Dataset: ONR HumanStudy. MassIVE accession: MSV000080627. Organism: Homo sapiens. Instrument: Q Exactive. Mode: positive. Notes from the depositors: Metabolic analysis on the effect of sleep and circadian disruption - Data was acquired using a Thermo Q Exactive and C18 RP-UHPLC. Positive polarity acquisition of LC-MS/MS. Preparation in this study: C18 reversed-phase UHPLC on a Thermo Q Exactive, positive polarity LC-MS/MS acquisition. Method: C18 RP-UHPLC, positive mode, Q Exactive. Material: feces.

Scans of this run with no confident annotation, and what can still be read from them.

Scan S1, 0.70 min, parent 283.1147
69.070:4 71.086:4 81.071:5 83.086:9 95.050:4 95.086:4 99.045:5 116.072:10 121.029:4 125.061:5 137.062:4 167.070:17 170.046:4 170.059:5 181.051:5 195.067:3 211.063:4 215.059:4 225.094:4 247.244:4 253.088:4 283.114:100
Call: Fragments with one fitting formula: 116.072 C5H10NO2+, 95.086 C7H11+, 83.086 C6H11+, 81.071 C6H9+, 71.086 C5H11+, 69.070 C5H9+.

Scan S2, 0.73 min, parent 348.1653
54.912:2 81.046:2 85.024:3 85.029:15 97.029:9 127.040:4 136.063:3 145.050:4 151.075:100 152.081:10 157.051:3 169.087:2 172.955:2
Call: Likely COc1cc(CCO)ccc1OC1OC(CO)C(O)C(O)C1O or a close isomer (C15H22O8, [M+NH4]+). Likely class: Organooxygen compounds. Confidence 0.79.
Peak assignments: 85.029: C4H5O2+; 97.029: C5H5O2+; 151.075: C9H11O2+
Possible structures for C15H22O8 [M+NH4]+ (probability): 12% COc1cc(CCO)ccc1OC1OC(CO)C(O)C(O)C1O; 8% COc1cc(CCOC2OC(CO)C(O)C(O)C2O)ccc1O; 3% COc1ccc(CCO)cc1OC1OC(CO)C(O)C(O)C1O (in silico); 77% none of these

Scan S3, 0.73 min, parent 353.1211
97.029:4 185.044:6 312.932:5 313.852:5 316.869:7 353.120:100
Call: The ion is C15H22NaO8+. Another ion of the same compound would help confirm this.

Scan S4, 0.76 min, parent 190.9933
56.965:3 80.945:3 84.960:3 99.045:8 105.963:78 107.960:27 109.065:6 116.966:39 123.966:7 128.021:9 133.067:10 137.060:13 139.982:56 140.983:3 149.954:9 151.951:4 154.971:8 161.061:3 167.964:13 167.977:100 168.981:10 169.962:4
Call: Reads as inorganic or metal-containing ion. Confidence 0.80.

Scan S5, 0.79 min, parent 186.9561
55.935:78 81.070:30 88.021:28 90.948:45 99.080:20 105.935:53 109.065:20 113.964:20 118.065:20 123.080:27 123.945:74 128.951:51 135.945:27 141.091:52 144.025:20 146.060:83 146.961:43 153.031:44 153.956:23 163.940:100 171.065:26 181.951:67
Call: Reads as inorganic or metal-containing ion. Confidence 0.80.

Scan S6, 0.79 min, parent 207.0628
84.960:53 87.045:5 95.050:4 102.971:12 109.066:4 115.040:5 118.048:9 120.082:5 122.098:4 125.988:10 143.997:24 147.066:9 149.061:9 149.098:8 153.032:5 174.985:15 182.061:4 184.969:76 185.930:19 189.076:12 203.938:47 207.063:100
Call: Ion formula probably C9H12NaO4+. Much of the strong signal is not assigned to this ion.

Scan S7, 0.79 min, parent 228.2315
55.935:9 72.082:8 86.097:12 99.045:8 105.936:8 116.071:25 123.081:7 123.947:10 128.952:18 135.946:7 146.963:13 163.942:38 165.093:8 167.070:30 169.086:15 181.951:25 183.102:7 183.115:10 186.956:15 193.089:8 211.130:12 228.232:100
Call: Ion formula probably C14H30NO+. This scan alone may not settle the call. Much of the strong signal is not assigned to this ion.

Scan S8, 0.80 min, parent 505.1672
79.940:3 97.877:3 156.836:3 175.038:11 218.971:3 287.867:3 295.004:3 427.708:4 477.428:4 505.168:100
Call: The ion is C23H30NaO11+. This scan alone may not settle the call.

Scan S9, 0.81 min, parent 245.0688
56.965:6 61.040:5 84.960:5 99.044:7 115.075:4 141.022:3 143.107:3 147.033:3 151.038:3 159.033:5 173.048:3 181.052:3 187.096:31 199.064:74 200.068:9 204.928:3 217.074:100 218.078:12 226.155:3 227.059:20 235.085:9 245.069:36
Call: Reads as metal adduct ion. Confidence 0.85.

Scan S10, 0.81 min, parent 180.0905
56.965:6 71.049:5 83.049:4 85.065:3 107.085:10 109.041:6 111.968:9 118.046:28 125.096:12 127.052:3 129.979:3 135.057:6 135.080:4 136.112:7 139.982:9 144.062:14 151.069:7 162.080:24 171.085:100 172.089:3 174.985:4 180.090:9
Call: Precursor loses H2O to 162.080. Fragments with one fitting formula: 107.085 C8H11+.

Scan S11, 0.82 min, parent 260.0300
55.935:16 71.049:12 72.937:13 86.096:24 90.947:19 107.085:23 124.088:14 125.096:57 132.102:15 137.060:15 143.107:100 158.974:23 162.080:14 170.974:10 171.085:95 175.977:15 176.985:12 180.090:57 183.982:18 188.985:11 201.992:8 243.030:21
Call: Fragments with one fitting formula: 107.085 C8H11+.

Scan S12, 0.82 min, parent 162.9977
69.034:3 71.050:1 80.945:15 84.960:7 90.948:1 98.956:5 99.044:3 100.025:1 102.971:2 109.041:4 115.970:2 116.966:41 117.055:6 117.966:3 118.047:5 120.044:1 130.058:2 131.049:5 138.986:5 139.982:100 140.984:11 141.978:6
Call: Reads as inorganic or metal-containing ion. Confidence 0.80.

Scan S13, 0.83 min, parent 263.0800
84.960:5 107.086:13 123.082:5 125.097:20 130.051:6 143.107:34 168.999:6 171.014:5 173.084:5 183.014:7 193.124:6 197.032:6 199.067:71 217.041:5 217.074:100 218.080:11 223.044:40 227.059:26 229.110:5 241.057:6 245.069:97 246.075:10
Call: Precursor loses H2O to 245.069, 2 H2O to 227.059, CH2O2 to 217.074. Fragments with one fitting formula: 107.086 C8H11+.

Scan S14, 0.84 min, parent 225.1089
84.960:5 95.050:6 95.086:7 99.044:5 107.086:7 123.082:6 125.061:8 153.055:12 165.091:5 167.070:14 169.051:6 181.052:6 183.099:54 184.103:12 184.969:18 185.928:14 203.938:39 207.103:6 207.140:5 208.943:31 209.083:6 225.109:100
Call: C10H18NaO4+; most likely C10H18O4 as [M+Na]+. No structure assigned.

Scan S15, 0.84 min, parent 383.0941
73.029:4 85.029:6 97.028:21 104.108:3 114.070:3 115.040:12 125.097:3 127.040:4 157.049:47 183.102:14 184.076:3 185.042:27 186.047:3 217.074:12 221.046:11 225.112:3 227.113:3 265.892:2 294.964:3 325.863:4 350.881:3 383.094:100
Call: C15H20NaO10+; most likely C15H20O10 as [M+Na]+. No structure assigned. Confidence 0.84.
Peak assignments: 73.029: C3H5O2+; 85.029: C4H5O2+; 97.028: C5H5O2+; 115.040: C5H7O3+; 127.040: C6H7O3+; 157.049: C7H9O4+; 183.102: C10H15O3+; 185.042: C6H10NaO5+; 221.046: C11H9O5+; 225.112: C12H17O4+; 383.094: C15H20NaO10+ precursor
